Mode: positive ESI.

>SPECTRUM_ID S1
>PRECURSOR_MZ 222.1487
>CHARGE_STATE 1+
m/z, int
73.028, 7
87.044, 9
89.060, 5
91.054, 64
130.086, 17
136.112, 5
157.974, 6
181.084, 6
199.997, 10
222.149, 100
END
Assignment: Ion formula probably C13H20NO2+. Confidence 0.89. Eluted at 0.8 min.
Peak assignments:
- 222.149 precursor
- 136.112 C9H14N+
- 130.086 C6H12NO2+
- 91.054 C7H7+
- 87.044 C4H7O2+
- 73.028 C3H5O2+

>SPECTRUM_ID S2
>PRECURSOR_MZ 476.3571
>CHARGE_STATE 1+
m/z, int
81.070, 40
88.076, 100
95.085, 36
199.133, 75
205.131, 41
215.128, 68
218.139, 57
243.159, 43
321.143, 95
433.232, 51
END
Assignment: Low-mass fragments fit 95.085 C7H11+, 88.076 C4H10NO+, 81.070 C6H9+. Eluted at 6.4 min.

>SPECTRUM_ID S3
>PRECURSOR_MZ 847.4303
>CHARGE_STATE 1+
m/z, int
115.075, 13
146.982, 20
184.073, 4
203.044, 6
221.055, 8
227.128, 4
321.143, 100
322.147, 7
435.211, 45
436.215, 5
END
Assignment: Ion formula probably C36H74NaO16P2+. Confidence 0.80. Eluted at 6.4 min.
Chance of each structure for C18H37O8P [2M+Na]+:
- 14% CCCCOCCOP(=O)(OCCOCCCC)OCCOC(=O)CCC (in silico)
- 4% CCCCOCCOP(=O)(OCCOCCCC)OCCOC(=O)C(C)C (in silico)
- 4% bis(2-butoxyethyl) 2-(4-oxobutoxy)ethyl phosphate, CCCCOCCOP(=O)(OCCOCCCC)OCCOCCCC=O
- 78% something else
Peak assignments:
- 321.143 C12H27NaO6P+
- 221.055 C6H15NaO5P+
- 203.044 C6H13NaO4P+
- 146.982 C2H5NaO4P+
- 115.075 C6H11O2+

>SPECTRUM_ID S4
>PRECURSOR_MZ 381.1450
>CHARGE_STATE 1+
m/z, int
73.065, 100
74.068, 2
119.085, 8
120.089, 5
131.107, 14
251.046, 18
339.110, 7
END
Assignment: Low-mass fragments fit 131.107 C7H15O2+, 119.085 C9H11+, 73.065 C4H9O+. Eluted at 6.0 min.

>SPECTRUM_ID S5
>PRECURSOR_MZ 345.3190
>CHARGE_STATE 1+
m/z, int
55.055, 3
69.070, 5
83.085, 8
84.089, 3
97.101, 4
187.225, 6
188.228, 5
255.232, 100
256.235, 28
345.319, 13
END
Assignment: Ion formula C20H42NO3+; adduct and structure open. The selected precursor is its M+1 isotope peak. Confidence 0.92. Eluted at 6.3 min.

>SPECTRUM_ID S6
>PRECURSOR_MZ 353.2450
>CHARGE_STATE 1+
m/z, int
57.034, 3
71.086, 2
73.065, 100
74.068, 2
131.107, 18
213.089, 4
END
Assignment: Low-mass fragments fit 131.107 C7H15O2+, 73.065 C4H9O+. Tentative formulas, best first: C17H38O5P+ (score 0.46, explains 95%); C22H34NaO2+ (score 0.08, explains 95%). Eluted at 6.9 min.

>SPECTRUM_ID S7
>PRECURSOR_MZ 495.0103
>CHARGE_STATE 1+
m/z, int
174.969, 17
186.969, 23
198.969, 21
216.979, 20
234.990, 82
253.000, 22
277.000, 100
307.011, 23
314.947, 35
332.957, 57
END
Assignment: Reads as inorganic or metal-containing ion. Confidence 0.80. Eluted at 0.4 min.

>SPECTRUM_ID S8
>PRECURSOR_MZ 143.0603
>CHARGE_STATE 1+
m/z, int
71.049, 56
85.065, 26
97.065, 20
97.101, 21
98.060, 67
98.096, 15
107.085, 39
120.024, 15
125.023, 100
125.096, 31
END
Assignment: Low-mass fragments fit 107.085 C8H11+. Eluted at 6.3 min.

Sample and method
Source given for the study: built environment
Instrument: Q Exactive
Method: C18 positive ESI Q Exactive Plus
Material: metal surface swab
Extract: 50% ethanol
Surface location: garbage_can
Setting: research building
Data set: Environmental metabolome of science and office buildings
